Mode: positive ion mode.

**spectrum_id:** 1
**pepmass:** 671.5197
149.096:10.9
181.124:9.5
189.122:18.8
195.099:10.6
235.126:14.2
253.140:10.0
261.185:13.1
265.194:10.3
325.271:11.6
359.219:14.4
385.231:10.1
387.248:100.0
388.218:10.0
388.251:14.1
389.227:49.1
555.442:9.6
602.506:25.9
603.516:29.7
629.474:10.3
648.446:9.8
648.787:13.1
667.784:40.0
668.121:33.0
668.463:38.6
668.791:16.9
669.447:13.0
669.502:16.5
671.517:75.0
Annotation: Precursor loses C3H6 to 629.474. Small ions: 149.096 C10H13O+. No confident formula. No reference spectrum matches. Elutes at 738 s.

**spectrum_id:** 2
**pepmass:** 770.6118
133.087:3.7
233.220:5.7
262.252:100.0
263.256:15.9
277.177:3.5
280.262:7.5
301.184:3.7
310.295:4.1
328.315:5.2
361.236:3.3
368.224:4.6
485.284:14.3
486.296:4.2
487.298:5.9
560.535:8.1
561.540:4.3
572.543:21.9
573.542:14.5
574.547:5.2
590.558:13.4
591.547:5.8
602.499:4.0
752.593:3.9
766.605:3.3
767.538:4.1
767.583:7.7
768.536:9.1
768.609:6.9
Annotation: Ion C44H84NO9+, likely [M+H]+ of C44H83NO9; structure open. A better scan would help confirm this. Estimated probability 0.79. Elutes at 718 s.
Peak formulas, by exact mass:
  m/z 262.252 C18H32N+
  m/z 280.262 C18H34NO+
  m/z 561.540 C41H69+
  m/z 573.542 C35H73O5+
  m/z 591.547 C42H71O+
  m/z 602.499 C34H68NO7+

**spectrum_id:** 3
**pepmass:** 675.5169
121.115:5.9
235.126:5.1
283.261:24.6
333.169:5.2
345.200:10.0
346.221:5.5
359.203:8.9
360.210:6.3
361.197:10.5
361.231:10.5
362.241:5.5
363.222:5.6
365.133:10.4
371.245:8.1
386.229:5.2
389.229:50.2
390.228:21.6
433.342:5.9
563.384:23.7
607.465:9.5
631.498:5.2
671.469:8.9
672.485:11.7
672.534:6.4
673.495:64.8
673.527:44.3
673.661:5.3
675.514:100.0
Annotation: No confident formula. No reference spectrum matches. Elutes at 718 s.

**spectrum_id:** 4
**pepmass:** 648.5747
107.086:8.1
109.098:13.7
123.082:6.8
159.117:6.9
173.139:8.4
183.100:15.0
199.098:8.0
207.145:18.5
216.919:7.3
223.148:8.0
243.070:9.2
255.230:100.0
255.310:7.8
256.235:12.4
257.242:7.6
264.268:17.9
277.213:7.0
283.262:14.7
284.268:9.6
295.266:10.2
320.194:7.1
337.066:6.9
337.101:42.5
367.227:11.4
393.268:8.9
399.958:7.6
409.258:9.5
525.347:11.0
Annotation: Small ions: 173.139 C7H17N4O+, 159.117 C12H15+. No confident formula. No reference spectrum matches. Elutes at 749 s.

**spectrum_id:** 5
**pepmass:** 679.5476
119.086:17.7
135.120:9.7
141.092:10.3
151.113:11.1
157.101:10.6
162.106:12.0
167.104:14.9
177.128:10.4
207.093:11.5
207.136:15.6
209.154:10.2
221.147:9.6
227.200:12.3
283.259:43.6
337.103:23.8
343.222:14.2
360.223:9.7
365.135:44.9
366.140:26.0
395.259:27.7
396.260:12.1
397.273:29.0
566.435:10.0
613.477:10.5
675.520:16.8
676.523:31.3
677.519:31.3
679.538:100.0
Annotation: Small ions: 157.101 C12H13+, 119.086 C9H11+. No confident formula. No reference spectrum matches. Elutes at 728 s.

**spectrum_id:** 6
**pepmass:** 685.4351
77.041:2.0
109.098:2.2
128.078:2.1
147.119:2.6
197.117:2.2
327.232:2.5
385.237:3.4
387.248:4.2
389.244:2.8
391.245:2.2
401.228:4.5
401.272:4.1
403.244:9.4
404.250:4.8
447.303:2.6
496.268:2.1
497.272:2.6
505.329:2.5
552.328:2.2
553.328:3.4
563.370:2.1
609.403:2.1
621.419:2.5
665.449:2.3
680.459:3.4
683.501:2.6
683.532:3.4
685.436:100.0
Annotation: Best ion formula, uncertain: C42H63NaO4P+. This ion alone may not settle the call. Elutes at 758 s.

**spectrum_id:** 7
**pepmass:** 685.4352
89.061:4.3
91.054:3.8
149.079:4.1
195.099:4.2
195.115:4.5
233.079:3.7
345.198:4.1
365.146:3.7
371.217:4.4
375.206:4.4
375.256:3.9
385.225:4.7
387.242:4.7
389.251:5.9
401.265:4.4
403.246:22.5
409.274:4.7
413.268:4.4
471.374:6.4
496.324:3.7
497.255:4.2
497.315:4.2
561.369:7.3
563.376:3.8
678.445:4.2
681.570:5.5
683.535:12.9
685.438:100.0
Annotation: Best ion formula, uncertain: C42H63NaO4P+. This ion alone may not settle the call. Elutes at 757 s.

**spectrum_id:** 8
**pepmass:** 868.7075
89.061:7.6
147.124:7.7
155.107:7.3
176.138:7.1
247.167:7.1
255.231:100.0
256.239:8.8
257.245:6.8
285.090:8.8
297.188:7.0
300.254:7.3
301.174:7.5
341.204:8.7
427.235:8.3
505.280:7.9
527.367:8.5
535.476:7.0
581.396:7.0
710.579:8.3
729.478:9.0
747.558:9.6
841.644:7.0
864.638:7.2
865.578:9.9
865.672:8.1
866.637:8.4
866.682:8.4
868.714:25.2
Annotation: Small ions: 155.107 C9H15O2+, 147.124 C5H15N4O+. No confident formula. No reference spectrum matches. Elutes at 724 s.

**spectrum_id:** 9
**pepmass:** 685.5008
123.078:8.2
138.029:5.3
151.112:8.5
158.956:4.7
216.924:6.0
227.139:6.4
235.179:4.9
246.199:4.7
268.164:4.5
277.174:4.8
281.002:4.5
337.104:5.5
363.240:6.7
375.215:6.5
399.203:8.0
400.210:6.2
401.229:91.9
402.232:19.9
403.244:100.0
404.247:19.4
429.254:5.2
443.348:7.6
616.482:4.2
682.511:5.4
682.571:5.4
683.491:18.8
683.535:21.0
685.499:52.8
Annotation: Small ions: 151.112 C10H15O+, 138.029 C5H4N3O2+. No confident formula. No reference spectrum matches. Elutes at 715 s.

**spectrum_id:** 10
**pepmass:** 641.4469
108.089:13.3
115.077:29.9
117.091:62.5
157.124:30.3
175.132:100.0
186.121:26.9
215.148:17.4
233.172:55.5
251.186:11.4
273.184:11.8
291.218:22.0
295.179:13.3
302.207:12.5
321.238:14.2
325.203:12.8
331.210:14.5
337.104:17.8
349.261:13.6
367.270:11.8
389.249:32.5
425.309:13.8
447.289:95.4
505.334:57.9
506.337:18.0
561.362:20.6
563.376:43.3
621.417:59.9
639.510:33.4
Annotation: Small ions: 117.091 C6H13O2+. No confident formula. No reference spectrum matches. Elutes at 720 s.

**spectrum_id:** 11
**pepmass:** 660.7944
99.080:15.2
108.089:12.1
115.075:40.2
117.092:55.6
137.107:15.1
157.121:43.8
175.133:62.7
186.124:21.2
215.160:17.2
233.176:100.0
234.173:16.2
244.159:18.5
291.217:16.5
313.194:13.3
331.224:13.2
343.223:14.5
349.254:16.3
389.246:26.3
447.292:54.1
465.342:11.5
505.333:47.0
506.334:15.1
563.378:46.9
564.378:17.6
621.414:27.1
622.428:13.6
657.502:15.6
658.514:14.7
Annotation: Small ions: 137.107 C8H13N2+, 99.080 C6H11O+. No confident formula. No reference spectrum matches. Elutes at 751 s.

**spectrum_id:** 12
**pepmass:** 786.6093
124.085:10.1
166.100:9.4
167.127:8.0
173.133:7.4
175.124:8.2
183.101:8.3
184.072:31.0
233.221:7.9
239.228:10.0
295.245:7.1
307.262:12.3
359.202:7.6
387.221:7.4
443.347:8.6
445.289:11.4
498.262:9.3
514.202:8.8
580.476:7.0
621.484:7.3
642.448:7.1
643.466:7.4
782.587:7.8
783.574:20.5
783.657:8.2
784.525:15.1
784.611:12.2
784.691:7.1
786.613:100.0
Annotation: Small ions: 173.133 C13H17+. No confident formula. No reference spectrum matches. Elutes at 741 s.

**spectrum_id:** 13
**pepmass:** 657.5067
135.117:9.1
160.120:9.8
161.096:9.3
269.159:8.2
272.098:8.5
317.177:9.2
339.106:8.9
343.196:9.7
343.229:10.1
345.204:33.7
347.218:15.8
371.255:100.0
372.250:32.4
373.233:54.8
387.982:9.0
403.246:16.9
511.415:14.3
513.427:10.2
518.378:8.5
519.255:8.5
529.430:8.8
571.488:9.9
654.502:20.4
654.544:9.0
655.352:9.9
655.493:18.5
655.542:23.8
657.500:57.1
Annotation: Small ions: 135.117 C10H15+. No confident formula. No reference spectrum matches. Elutes at 721 s.

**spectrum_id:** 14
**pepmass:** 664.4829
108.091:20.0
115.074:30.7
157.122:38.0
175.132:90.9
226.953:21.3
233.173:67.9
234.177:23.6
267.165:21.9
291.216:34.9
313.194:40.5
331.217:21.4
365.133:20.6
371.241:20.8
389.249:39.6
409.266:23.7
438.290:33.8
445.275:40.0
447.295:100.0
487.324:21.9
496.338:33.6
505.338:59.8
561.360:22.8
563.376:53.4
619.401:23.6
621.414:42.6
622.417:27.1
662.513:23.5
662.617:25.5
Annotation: Small ions: 157.122 C9H17O2+. No confident formula. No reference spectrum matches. Elutes at 739 s.

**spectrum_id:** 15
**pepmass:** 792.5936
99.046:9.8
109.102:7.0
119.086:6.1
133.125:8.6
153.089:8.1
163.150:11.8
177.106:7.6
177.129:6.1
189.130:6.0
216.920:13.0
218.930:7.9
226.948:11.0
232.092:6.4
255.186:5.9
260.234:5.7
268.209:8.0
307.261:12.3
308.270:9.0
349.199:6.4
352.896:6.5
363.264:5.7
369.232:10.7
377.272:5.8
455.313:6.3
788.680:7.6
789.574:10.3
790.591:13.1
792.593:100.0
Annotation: Best ion formula, uncertain: C44H83NNaO9+. This ion alone may not settle the call. Elutes at 750 s.

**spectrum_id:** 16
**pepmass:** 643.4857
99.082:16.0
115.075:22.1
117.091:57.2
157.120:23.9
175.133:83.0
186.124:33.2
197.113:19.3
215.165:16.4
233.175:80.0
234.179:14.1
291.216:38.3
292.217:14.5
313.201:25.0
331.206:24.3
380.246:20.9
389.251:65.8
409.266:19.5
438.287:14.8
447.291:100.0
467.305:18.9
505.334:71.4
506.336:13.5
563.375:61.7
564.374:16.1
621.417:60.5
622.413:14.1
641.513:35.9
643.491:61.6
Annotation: Small ions: 117.091 C6H13O2+, 115.075 C6H11O2+. No confident formula. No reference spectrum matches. Elutes at 718 s.

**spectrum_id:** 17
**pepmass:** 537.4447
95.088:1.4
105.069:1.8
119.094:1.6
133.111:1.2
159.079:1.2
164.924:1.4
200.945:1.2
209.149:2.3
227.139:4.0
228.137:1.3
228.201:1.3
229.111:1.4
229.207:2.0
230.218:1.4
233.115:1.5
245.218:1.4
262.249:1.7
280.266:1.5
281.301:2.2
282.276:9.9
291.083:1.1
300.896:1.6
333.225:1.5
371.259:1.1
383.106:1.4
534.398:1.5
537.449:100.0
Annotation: Best ion formula, uncertain: C31H62NaO5+. This ion alone may not settle the call. Elutes at 712 s.

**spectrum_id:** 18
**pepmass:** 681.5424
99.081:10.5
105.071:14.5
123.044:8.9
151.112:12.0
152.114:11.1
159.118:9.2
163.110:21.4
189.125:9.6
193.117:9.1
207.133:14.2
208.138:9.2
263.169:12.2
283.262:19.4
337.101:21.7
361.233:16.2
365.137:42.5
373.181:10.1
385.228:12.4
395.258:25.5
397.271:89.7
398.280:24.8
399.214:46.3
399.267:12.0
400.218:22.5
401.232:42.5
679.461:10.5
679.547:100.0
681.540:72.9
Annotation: Small ions: 123.044 C7H7O2+, 99.081 C6H11O+. No confident formula. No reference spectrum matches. Elutes at 731 s.

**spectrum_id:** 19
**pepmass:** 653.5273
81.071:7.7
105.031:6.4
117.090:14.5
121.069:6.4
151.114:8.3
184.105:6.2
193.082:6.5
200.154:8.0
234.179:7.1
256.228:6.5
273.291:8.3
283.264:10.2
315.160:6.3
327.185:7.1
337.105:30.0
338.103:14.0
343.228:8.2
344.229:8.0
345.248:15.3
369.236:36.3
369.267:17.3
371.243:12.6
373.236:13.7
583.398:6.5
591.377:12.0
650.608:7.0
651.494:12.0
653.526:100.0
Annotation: No confident formula. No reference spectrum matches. Elutes at 743 s.

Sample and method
Organism: Homo sapiens
Instrument: maXis
Study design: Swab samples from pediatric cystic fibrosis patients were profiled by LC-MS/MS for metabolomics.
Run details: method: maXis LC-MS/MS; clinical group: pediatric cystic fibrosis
Study: Pediatric CF samples
